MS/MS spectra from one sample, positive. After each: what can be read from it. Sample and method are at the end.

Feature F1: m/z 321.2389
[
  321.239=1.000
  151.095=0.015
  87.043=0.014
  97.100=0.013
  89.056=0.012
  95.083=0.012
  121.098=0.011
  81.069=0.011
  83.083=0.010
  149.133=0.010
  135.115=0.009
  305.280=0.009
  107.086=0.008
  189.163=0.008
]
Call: Tentative composition C18H34NaO3+. A better scan would help confirm this. Retention 402 s.
Peak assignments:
- 81.069 C6H9+
- 87.043 C4H7O2+
- 97.100 C7H13+
- 135.115 C10H15+
- 321.239 precursor

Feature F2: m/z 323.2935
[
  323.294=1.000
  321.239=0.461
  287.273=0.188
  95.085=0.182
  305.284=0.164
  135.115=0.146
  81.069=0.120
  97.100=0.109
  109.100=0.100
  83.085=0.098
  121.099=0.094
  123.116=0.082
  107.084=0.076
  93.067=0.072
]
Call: Small ions: 135.115 C10H15+, 123.116 C9H15+, 109.100 C8H13+, 107.084 C8H11+, 97.100 C7H13+, 95.085 C7H11+, 83.085 C6H11+, 81.069 C6H9+. No formula scored well. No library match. Retention 403 s.

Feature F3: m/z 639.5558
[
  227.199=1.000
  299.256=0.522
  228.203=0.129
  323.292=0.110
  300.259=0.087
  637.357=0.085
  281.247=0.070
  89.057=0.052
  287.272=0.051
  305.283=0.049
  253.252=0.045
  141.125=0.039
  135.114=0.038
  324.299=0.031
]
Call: Tentative composition C39H75O6+. Retention 403 s.
Peak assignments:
- 227.199 C14H27O2+
- 287.272 C21H35+
- 299.256 C18H35O3+
- 323.292 C21H39O2+

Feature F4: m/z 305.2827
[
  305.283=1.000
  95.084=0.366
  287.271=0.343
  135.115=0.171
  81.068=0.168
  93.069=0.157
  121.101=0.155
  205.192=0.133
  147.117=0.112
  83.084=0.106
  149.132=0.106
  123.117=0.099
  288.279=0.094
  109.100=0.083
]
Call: A weak lead: FA 21:2, C21H38O2, [M+H-H2O]+. Retention 403 s.
Peak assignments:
- 93.069 C7H9+
- 95.084 C7H11+
- 109.100 C8H13+
- 121.101 C9H13+
- 123.117 C9H15+
- 135.115 C10H15+
- 149.132 C11H17+
- 205.192 C15H25+
- 287.271 C21H35+
- 288.279 C21H36+•
- 305.283 precursor

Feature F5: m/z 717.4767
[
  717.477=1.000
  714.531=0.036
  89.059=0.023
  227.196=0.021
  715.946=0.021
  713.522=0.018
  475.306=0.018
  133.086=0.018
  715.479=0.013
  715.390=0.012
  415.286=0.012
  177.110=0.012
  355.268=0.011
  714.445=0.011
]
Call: Small ions: 89.059 C4H9O2+. No formula scored well. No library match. Retention 404 s.

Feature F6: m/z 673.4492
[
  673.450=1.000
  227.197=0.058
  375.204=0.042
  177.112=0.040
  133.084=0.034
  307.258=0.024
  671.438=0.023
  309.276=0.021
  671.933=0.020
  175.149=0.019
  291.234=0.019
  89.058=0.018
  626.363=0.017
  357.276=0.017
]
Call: Small ions: 89.058 C4H9O2+. No formula scored well. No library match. Retention 404 s.

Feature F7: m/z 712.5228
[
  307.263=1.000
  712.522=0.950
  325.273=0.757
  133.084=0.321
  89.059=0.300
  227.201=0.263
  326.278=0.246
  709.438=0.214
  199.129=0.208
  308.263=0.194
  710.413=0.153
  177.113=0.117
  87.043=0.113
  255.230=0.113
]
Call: Small ions: 89.059 C4H9O2+, 87.043 C4H7O2+. No formula scored well. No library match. Retention 404 s.

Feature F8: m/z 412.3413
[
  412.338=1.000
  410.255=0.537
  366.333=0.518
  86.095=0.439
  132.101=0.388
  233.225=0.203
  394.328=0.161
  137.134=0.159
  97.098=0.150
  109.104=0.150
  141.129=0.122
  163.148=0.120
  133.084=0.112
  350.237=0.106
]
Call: Ion formula C24H46NO4+; adduct and structure open. Retention 405 s.

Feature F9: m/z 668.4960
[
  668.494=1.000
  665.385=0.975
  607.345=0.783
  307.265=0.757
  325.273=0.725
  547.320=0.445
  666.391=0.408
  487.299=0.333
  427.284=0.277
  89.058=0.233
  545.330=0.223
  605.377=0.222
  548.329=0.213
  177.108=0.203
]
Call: Tentative composition C34H70NO11+. The call may need more than this one scan. Retention 405 s.

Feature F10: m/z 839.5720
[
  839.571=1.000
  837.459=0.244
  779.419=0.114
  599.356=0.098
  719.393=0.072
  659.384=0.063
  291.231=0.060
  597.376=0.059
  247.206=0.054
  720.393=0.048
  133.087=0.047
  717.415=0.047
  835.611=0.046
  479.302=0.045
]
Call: No formula scored well. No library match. Retention 405 s.

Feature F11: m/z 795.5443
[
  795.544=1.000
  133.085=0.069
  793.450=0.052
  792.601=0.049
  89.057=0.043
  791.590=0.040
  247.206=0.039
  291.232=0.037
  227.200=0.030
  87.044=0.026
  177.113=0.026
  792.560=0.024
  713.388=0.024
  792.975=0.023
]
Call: Small ions: 87.044 C4H7O2+. No formula scored well. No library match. Retention 406 s.

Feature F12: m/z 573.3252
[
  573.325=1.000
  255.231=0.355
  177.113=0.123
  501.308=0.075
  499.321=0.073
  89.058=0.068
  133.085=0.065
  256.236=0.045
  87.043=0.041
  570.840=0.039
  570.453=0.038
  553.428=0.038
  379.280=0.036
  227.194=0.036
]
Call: Losses from the precursor: C2H2O3 to 499.321. Small ions: 89.058 C4H9O2+, 87.043 C4H7O2+. No formula scored well. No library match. Retention 406 s.

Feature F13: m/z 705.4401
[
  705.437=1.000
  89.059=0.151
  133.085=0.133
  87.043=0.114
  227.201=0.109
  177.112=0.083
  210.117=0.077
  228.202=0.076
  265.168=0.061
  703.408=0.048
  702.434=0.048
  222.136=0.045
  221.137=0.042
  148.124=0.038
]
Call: Ion formula C34H66NaO13+; adduct and structure open. A better scan would help confirm this. Retention 406 s.

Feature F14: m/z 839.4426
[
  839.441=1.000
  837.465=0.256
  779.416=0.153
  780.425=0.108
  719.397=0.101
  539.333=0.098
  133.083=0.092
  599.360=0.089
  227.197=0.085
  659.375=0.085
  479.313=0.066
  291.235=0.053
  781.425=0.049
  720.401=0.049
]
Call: Losses from the precursor: C2H4O2 to 779.416, C6H12O6 to 659.375. No formula scored well. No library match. Retention 407 s.

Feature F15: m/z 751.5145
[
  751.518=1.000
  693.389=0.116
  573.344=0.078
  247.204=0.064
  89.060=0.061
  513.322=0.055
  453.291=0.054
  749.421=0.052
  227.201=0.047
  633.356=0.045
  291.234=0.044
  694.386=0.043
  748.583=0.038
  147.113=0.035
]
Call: Small ions: 89.060 C4H9O2+. No formula scored well. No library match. Retention 407 s.

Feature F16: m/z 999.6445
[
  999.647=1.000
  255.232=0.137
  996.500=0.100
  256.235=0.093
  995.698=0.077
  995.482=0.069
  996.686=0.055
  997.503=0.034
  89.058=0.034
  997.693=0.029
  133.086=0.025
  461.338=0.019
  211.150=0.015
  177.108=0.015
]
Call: Small ions: 89.058 C4H9O2+. No formula scored well. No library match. Retention 408 s.

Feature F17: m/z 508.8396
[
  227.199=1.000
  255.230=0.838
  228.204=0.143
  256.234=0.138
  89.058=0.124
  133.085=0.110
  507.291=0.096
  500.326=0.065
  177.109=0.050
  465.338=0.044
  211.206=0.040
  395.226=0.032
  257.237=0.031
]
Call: Small ions: 89.058 C4H9O2+. No formula scored well. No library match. Retention 408 s.

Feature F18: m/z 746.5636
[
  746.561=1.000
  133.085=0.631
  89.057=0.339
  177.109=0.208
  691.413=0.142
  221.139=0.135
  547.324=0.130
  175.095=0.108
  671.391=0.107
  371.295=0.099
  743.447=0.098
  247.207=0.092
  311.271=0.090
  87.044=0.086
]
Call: Small ions: 87.044 C4H7O2+. No formula scored well. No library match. Retention 408 s.

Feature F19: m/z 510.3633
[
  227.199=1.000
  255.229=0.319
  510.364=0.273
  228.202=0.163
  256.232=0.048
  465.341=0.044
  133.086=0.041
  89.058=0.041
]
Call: Tentative composition C25H52NO9+. Retention 409 s.
Candidates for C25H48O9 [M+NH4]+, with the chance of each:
- CCCCCCCCCCCC(=O)OCCOCCOCCOCCOCCOCC(=O)OC: 42%
- CCCCCCCCCCCC(=O)OCCOCCOCCOCCOCCOCCC(=O)O: 12%
- other: 46%
Peak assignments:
- 89.058 C4H9O2+
- 227.199 C14H27O2+
- 255.229 C16H31O2+
- 510.364 precursor

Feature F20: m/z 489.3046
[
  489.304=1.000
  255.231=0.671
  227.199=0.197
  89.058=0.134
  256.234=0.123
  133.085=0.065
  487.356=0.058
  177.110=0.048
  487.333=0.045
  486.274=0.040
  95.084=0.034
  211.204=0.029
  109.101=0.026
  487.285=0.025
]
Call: Tentative composition C25H45O9+. The call may need more than this one scan. Retention 409 s.
Peak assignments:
- 89.058 C4H9O2+
- 95.084 C7H11+
- 211.204 C14H27O+
- 227.199 C14H27O2+
- 255.231 C16H31O2+
- 489.304 precursor

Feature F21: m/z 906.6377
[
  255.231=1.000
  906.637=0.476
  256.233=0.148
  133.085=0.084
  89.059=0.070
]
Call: Tentative composition C62H84NO4+. Another ion of the same compound would help confirm this. Retention 409 s.

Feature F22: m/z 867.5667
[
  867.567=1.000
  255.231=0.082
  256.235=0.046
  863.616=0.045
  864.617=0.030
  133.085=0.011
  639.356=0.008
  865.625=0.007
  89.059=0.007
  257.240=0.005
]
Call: Small ions: 89.059 C4H9O2+. No formula scored well. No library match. Retention 409 s.

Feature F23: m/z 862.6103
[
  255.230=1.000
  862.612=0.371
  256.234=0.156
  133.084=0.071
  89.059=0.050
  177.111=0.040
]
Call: Likely CCCCCCCCCCCCCC(=O)OCCOCCOCCOCCOCCOCCOCCOCCOCCOCCOCCOCCOCCOCCO or a close isomer (C42H84O16, [M+NH4]+). Class: Fatty Acyls. Retention 410 s.
Candidates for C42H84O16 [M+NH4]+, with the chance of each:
- CCCCCCCCCCCCCC(=O)OCCOCCOCCOCCOCCOCCOCCOCCOCCOCCOCCOCCOCCOCCO: 78%
- other: 22%
Peak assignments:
- 89.059 C4H9O2+
- 255.230 C16H31O2+

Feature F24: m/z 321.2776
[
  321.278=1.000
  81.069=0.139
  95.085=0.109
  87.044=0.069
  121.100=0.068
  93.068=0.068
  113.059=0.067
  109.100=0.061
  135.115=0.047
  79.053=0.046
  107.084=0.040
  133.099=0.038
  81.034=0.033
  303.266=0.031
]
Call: A weak lead: FA 21:3, C21H36O2, [M+H]+. Retention 410 s.
Peak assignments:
- 79.053 C6H7+
- 81.034 C5H5O+
- 81.069 C6H9+
- 87.044 C4H7O2+
- 93.068 C7H9+
- 95.085 C7H11+
- 107.084 C8H11+
- 109.100 C8H13+
- 113.059 C6H9O2+
- 121.100 C9H13+
- 133.099 C10H13+
- 135.115 C10H15+
- 303.266 C21H35O+
- 321.278 precursor

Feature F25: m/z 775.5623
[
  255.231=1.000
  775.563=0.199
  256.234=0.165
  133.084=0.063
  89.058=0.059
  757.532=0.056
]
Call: Tentative composition C39H81O14+. What was isolated is the M+2 isotope of that ion. Retention 412 s.

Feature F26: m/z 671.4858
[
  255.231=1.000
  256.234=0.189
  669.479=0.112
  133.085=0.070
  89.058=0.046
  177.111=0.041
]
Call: Tentative composition C36H72KO8+. Retention 415 s.
Candidates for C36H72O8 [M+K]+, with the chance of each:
- CCCCCCCCCCCCCC(=O)OCCOCCOCCOCCOCCOCCOCCCCCCCCCC (in silico): 17%
- other: 83%
Peak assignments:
- 255.231 C16H31O2+

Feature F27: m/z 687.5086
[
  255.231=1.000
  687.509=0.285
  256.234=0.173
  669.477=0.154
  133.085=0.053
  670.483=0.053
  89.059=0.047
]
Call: Tentative composition C35H73O12+. Class: Organooxygen compounds. What was isolated is the M+2 isotope of that ion. Retention 415 s.

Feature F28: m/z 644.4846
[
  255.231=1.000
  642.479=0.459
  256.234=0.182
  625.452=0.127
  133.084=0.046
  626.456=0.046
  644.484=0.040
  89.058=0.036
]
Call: Tentative composition C34H71KNO7+. Another ion of the same compound would help confirm this. Retention 416 s.
Peak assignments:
- 255.231 C16H31O2+

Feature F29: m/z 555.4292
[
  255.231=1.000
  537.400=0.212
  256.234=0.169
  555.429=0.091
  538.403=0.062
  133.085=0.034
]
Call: Tentative formulas, best first: C33H55N4O3+ (66% of fragment height). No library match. Retention 418 s.

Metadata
Organism or sample type: Homo sapiens
Acquired on: maXis
Study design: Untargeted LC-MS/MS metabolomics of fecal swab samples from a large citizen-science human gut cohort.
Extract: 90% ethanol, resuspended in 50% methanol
Clinical group: unhealthy (not otherwise specified)
Material: feces
Data set: AmericanGut3K dataset
Keywords: Fecal
Repository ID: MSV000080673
